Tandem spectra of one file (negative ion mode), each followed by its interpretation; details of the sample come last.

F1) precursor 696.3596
59.014 (38), 61.988 (279), 169.013 (44), 183.138 (48), 195.139 (73, C12H19O2-), 205.123 (85, C13H17O2-), 211.114 (57, C15H15O-), 211.134 (999, C12H19O3-), 212.138 (34), 223.134 (860, C13H19O3-), 253.093 (84, C9H17O8-), 343.907 (40), 444.765 (46), 447.222 (110), 459.223 (132, C22H35O10-), 563.942 (33), 583.323 (37), 592.887 (40), 653.351 (61)
What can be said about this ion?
Best ion formula, uncertain: C35H54NO13-. (p = 0.51). CE 27.5.

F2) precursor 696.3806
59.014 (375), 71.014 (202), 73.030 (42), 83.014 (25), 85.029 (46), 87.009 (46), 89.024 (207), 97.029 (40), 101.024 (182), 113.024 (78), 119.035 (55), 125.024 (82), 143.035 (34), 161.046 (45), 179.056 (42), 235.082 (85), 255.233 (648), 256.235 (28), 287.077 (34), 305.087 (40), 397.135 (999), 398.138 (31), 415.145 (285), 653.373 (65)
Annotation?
Fragments with one fitting formula: 125.024 C6H5O3-, 119.035 C4H7O4-, 113.024 C5H5O3-, 101.024 C4H5O3-, 89.024 C3H5O3-, 71.014 C3H3O2-, 59.014 C2H3O2-. Possible markers: 89.024 (lactate). Formula: undetermined. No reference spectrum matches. CE 27.5.

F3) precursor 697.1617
59.014 (67, C2H3O2-), 111.009 (20), 123.009 (20), 124.017 (32), 125.024 (88, C6H5O3-), 131.071 (132, C6H11O3-), 137.024 (20), 149.024 (23), 165.019 (25), 168.006 (32), 169.014 (71, C7H5O5-), 173.082 (58, C8H13O4-), 192.007 (335), 193.014 (462, C9H5O5-), 194.021 (40), 207.030 (96, C10H7O5-), 211.024 (66, C9H7O6-), 234.017 (50), 235.024 (45, C11H7O6-), 249.040 (29), 271.046 (24), 312.049 (38), 313.058 (28), 479.083 (999, C21H19O13-), 480.086 (54)
Identity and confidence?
Likely formula C30H34O19 ([M-H]-, ion C30H33O19-). (p = 0.76). CE 27.5.

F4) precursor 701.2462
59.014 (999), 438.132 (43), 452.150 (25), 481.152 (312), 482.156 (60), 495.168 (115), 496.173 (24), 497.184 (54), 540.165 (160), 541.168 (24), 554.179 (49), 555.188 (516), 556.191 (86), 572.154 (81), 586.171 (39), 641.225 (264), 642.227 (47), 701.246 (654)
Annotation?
Neutral losses: C2H4O2 to 641.225, C6H10O4 to 555.188. Ranked ion formulas (unconfirmed): C35H40F2N2O9P- (100% of fragment height). If right, neutral C35H41F2N2O9P, [M-H]-. Under C35H40F2N2O9P-: assigned ions: 641.225 C33H36F2N2O7P-, 555.188 C29H30F2N2O5P-, 554.179 C33H26F2NO5-, 540.165 C32H24F2NO5-, 59.014 C2H3O2-. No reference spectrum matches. CE 27.5.

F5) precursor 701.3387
55.019 (33), 59.014 (107, C2H3O2-), 71.014 (46, C3H3O2-), 113.025 (26), 125.025 (28), 127.077 (46, C7H11O2-), 136.053 (54), 137.060 (32), 149.061 (38), 150.032 (20), 165.056 (22), 192.006 (146), 193.010 (57), 194.011 (31), 207.030 (72, C10H7O5-), 208.033 (36), 209.035 (26), 249.149 (91, C15H21O3-), 263.165 (104, C16H23O3-), 287.203 (36), 315.233 (436, C21H31O2-), 316.236 (20), 333.244 (128, C21H33O3-), 339.232 (26), 341.212 (62, C22H29O3-), 359.223 (124, C22H31O4-), 377.233 (999, C22H33O5-), 378.238 (49), 401.233 (31), 505.128 (32), 539.286 (361, C28H43O10-), 540.291 (23), 701.339 (968, C34H53O15- (precursor))
Identity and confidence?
Likely formula C34H54O15 ([M-H]-, ion C34H53O15-). (p = 0.76). CE 27.5.

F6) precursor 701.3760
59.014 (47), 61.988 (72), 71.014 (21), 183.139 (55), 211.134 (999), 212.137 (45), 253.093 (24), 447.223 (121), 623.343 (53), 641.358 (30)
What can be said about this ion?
Formula: undetermined. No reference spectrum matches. CE 27.5.

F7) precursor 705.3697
59.014 (155, C2H3O2-), 61.988 (397), 71.014 (145, C3H3O2-), 73.029 (37), 80.965 (41), 83.050 (64, C5H7O-), 85.029 (46, C4H5O2-), 89.024 (63, C3H5O3-), 101.024 (83, C4H5O3-), 113.024 (32), 125.024 (25), 163.113 (64, C11H15O-), 165.128 (100, C11H17O-), 169.123 (28), 171.103 (125, C9H15O3-), 181.123 (50, C11H17O2-), 183.139 (999, C11H19O2-), 185.118 (59, C10H17O3-), 197.118 (40, C11H17O3-), 199.134 (70, C11H19O3-), 201.113 (28), 207.102 (93, C12H15O3-), 209.118 (742, C12H17O3-), 210.121 (29), 211.134 (298, C12H19O3-), 225.113 (113, C12H17O4-), 227.129 (167, C12H19O4-), 235.082 (48, C9H15O7-), 253.094 (103, C9H17O8-), 445.206 (27), 461.206 (26), 463.217 (31), 623.342 (37), 655.334 (30), 673.344 (975, C33H53O14- (CH4O lost)), 674.344 (71)
Best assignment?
Best ion formula, uncertain: C34H57O15-. (p = 0.81). CE 27.5.

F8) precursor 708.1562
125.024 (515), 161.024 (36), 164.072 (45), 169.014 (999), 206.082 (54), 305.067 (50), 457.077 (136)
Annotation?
Fragments with one fitting formula: 125.024 C6H5O3-. Ranked ion formulas (unconfirmed): C34H30NO16- (97% of fragment height). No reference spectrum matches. CE 27.5.

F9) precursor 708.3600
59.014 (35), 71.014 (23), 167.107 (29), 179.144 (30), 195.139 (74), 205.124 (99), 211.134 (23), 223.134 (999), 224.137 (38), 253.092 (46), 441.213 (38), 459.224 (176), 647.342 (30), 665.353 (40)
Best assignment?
Ranked ion formulas (unconfirmed): C36H54NO13- (91% of fragment height). Under C36H54NO13-: fragment formulas: 665.353 C35H53O12-, 459.224 C22H35O10-, 223.134 C13H19O3-, 205.124 C13H17O2-, 195.139 C12H19O2-. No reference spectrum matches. CE 27.5.

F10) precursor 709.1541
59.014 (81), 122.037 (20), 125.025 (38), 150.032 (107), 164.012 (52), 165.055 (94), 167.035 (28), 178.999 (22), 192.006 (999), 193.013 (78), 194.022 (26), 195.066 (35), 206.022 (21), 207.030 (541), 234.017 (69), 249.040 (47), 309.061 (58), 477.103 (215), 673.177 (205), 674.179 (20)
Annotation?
Neutral losses: HCl to 673.177. Fragments with one fitting formula: 59.014 C2H3O2-. Formula: undetermined. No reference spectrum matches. CE 27.5.

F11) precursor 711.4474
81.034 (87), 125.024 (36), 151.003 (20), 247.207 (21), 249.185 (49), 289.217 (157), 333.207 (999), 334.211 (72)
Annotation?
Ranked ion formulas (unconfirmed): C42H63O9- (92% of fragment height). If right, neutral C42H64O9, [M-H]-. Under C42H63O9-: peaks explained: 333.207 C20H29O4-, 289.217 C19H29O2-, 249.185 C16H25O2-, 81.034 C5H5O-. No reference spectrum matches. CE 27.5.

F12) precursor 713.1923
109.066 (30), 124.017 (68), 125.025 (43, C6H5O3-), 137.024 (68, C7H5O3-), 138.032 (129, C7H6O3-•), 150.032 (26), 161.061 (50, C10H9O2-), 163.040 (32), 179.071 (999, C10H11O3-), 180.075 (22), 192.006 (42), 207.029 (20), 223.061 (509, C11H11O5-), 327.072 (22), 385.114 (671, C17H21O10-), 386.119 (34)
Identity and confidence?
Best ion formula, uncertain: C31H37O19-. (p = 0.60). CE 27.5.

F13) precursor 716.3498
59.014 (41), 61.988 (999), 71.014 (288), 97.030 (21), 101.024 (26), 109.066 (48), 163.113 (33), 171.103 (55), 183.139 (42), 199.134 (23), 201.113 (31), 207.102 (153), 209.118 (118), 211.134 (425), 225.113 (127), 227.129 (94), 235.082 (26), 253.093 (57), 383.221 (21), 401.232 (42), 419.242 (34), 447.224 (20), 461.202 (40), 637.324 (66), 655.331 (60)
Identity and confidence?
Ranked ion formulas (unconfirmed): C34H54NO15- (93% of fragment height); C38H54NO10S- (100% of fragment height). Under C34H54NO15-: peaks explained: 637.324 C33H49O12-, 461.202 C21H33O11-, 401.232 C24H33O5-, 253.093 C9H17O8-, 227.129 C12H19O4-, 225.113 C12H17O4-, 211.134 C12H19O3-, 209.118 C12H17O3-, 207.102 C12H15O3-, 183.139 C11H19O2-, 171.103 C9H15O3-, 109.066 C7H9O-, 71.014 C3H3O2-, 59.014 C2H3O2-. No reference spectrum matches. CE 27.5.

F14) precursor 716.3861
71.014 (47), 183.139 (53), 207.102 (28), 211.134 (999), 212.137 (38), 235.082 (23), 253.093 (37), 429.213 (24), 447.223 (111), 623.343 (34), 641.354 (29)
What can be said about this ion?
Ranked ion formulas (unconfirmed): C35H58NO14- (92% of fragment height). Under C35H58NO14-: main product ions: 447.223 C21H35O10-, 211.134 C12H19O3-, 183.139 C11H19O2-, 71.014 C3H3O2-. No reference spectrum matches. CE 27.5.

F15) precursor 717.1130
96.960 (999, HO4S-), 259.028 (446, C10H11O6S-)
What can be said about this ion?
Best ion formula, uncertain: C32H29O17S-. (p = 0.56). CE 27.5.

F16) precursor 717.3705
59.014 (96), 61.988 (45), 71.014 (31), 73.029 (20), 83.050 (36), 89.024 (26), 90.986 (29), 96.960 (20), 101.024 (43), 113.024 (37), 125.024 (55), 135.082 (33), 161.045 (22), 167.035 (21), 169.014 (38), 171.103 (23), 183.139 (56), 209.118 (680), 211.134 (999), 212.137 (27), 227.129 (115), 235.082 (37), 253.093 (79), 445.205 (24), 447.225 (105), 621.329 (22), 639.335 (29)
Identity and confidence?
Fragments with one fitting formula: 125.024 C6H5O3-, 59.014 C2H3O2-. Formula: undetermined. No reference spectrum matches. CE 27.5.

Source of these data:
Study organism: Ardisia japonica
Instrument: Q Exactive
Data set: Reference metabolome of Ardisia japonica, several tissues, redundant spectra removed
